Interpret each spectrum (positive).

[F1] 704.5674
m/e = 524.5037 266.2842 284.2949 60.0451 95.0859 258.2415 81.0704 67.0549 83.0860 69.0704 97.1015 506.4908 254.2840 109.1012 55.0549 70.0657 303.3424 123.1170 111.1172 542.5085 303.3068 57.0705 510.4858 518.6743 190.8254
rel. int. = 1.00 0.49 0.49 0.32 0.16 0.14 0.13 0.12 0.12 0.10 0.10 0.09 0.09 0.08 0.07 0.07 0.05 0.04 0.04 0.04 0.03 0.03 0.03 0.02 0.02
ion = - [C18H36N+] [C18H38NO+] [C2H6NO+] [C7H11+] - [C6H9+] [C5H7+] [C6H11+] [C5H9+] [C7H13+] - [C17H36N+] [C8H13+] [C4H7+] [C4H8N+] - [C9H15+] [C8H15+] - - - - - -
ID: Ion formula C39H78NO9+; adduct and structure open. Class: Sphingolipids. tR 841 s.

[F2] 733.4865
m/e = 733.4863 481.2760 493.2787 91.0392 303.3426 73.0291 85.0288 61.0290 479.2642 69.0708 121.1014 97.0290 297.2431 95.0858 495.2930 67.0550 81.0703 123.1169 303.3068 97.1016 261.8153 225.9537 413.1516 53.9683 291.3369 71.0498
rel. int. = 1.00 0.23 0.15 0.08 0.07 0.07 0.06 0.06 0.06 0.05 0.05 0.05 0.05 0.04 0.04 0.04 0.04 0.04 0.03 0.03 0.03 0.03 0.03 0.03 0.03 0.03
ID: By mass alone: 123.1169 C9H15+, 121.1014 C9H13+, 97.1016 C7H13+, 97.0290 C5H5O2+, 95.0858 C7H11+, 91.0392 C3H7O3+, 85.0288 C4H5O2+, 81.0703 C6H9+, 73.0291 C3H5O2+, 71.0498 C4H7O+, 61.0290 C2H5O2+. tR 844 s.

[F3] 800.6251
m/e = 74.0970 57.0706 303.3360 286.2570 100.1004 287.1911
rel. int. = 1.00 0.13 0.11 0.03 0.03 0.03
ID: By mass alone: 74.0970 C4H12N+, 57.0706 C4H9+. tR 856 s.

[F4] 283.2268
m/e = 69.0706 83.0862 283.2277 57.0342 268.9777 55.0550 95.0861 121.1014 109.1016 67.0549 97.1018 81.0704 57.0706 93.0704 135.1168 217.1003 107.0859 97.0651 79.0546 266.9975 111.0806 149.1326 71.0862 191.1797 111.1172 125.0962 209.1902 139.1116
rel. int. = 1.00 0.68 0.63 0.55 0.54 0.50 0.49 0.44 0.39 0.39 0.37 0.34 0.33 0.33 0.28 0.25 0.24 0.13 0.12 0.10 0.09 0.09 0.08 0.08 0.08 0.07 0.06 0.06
ion = [C5H9+] [C6H11+] [precursor] [C3H5O+] - [C4H7+] [C7H11+] [C9H13+] [C8H13+] [C5H7+] [C7H13+] [C6H9+] [C4H9+] [C7H9+] [C10H15+] - [C8H11+] [C6H9O+] [C6H7+] - [C7H11O+] [C11H17+] [C5H11+] [C14H23+ loss of C3H8O3] [C8H15+] [C8H13O+] [C14H25O+ loss of C3H6O2] [C9H15O+]
ID: C17H31O3+; most likely C17H32O4 as [M+H-H2O]+. No structure assigned. tR 862 s.

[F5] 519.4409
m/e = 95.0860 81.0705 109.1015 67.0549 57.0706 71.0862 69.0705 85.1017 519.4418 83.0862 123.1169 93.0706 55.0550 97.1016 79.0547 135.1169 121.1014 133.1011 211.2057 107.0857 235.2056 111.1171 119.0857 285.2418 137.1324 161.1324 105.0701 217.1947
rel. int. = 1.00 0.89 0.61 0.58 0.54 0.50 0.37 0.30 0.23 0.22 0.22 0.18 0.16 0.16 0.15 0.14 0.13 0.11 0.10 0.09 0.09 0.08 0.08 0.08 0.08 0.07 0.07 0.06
ion = [C7H11+] [C6H9+] [C8H13+] [C5H7+] [C4H9+] [C5H11+] [C5H9+] [C6H13+] [precursor] [C6H11+] [C9H15+] [C7H9+] [C4H7+] [C7H13+] [C6H7+] [C10H15+] [C9H13+] [C10H13+] [C14H27O+] [C8H11+] [C16H27O+] [C8H15+] [C9H11+] - [C10H17+] [C12H17+] [C8H9+] -
ID: Tentative composition C33H59O4+. tR 869 s.

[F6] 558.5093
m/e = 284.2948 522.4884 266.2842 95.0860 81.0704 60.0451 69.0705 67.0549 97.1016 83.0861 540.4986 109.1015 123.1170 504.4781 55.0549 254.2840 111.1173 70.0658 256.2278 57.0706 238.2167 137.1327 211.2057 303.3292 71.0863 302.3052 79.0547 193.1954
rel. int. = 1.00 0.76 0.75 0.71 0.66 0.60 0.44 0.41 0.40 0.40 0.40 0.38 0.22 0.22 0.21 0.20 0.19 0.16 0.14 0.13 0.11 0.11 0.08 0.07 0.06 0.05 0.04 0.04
ion = [C18H38NO+] [C33H64NO3+ loss of 2 H2O] [C18H36N+] [C7H11+] [C6H9+] [C2H6NO+] [C5H9+] [C5H7+] [C7H13+] [C6H11+] - [C8H13+] [C9H15+] [C33H62NO2+ loss of 3 H2O] [C4H7+] - [C8H15+] [C4H8N+] [C15H30NO2+] [C4H9+] [C15H28NO+] [C10H17+] [C14H27O+] - [C5H11+] - [C6H7+] -
ID: Likely the lipid Cer 33:0;O4 (C33H67NO5, [M+H]+). tR 873 s.

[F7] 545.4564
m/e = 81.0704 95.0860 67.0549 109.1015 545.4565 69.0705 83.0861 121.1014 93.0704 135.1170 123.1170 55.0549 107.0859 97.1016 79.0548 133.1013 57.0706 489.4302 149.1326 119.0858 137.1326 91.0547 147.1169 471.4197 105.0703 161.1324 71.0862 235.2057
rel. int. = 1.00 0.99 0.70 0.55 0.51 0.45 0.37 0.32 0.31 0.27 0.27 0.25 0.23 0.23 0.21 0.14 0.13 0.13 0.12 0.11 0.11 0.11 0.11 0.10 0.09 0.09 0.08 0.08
ion = [C6H9+] [C7H11+] [C5H7+] [C8H13+] [precursor] [C5H9+] [C6H11+] [C9H13+] [C7H9+] [C10H15+] [C9H15+] [C4H7+] [C8H11+] [C7H13+] [C6H7+] [C10H13+] [C4H9+] - [C11H17+] [C9H11+] [C10H17+] [C7H7+] [C11H15+] [C32H55O2+ loss of C3H6O2] [C8H9+] [C12H17+] [C5H11+] [C16H27O+]
ID: Tentative composition C35H61O4+. tR 875 s.

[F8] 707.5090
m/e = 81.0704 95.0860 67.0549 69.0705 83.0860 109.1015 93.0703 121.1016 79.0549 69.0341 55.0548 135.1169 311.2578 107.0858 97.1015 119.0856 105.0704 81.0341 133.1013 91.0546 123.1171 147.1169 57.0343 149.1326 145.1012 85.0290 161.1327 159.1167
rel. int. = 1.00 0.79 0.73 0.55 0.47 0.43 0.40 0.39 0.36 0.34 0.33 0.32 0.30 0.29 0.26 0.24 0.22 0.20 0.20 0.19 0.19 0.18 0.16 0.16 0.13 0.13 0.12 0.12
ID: Candidate ion formulas, none certain: C41H71O9+ (96% of fragment height). If right, neutral C41H70O9, [M+H]+. If C41H71O9+: fragments: 161.1327 C12H17+, 159.1167 C12H15+, 149.1326 C11H17+, 147.1169 C11H15+, 145.1012 C11H13+, 135.1169 C10H15+, 133.1013 C10H13+, 123.1171 C9H15+, 121.1016 C9H13+, 119.0856 C9H11+, 109.1015 C8H13+, 107.0858 C8H11+, 105.0704 C8H9+, 97.1015 C7H13+, 95.0860 C7H11+, 93.0703 C7H9+, 91.0546 C7H7+, 85.0290 C4H5O2+, 83.0860 C6H11+, 81.0704 C6H9+, 81.0341 C5H5O+, 79.0549 C6H7+, 69.0705 C5H9+, 69.0341 C4H5O+, 67.0549 C5H7+, 57.0343 C3H5O+, 55.0548 C4H7+. tR 876 s.

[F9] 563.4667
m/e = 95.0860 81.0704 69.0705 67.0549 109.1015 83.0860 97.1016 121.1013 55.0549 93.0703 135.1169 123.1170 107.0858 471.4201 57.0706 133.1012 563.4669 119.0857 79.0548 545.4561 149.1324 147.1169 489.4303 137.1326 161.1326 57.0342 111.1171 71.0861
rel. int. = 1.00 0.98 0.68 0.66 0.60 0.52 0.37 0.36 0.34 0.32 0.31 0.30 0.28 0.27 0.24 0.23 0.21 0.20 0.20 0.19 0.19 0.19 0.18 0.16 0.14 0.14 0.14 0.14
ion = [C7H11+] [C6H9+] [C5H9+] [C5H7+] [C8H13+] [C6H11+] [C7H13+] [C9H13+] [C4H7+] [C7H9+] [C10H15+] [C9H15+] [C8H11+] - [C4H9+] [C10H13+] [precursor] [C9H11+] [C6H7+] [C33H62NaO4+ loss of H2O] [C11H17+] [C11H15+] - [C10H17+] [C12H17+] [C3H5O+] [C8H15+] [C5H11+]
ID: Tentative composition C33H64NaO5+. Another ion of the same compound would help confirm this. tR 877 s.

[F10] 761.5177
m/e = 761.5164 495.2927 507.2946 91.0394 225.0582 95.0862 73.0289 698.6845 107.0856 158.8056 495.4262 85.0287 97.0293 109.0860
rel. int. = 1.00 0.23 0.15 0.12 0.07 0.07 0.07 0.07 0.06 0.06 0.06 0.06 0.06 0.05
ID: By mass alone: 107.0856 C8H11+, 95.0862 C7H11+, 91.0394 C3H7O3+, 85.0287 C4H5O2+, 73.0289 C3H5O2+. tR 907 s.

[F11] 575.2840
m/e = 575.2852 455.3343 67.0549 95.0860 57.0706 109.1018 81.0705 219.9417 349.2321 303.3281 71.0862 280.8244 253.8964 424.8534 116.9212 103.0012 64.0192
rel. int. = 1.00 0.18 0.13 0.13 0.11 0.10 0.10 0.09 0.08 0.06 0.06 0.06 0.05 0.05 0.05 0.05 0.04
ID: By mass alone: 109.1018 C8H13+, 95.0860 C7H11+, 81.0705 C6H9+, 71.0862 C5H11+, 67.0549 C5H7+. tR 911 s.

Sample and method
Organism or sample type: Stanieria cyanosphaera SAG 33.87
Acquired on: Q Exactive HF
Preparation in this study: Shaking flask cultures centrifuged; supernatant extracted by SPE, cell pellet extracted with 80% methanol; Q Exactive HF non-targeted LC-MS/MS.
Sample: extract: 80% methanol; material: cell pellet; setting: shaking flask culture
Dataset: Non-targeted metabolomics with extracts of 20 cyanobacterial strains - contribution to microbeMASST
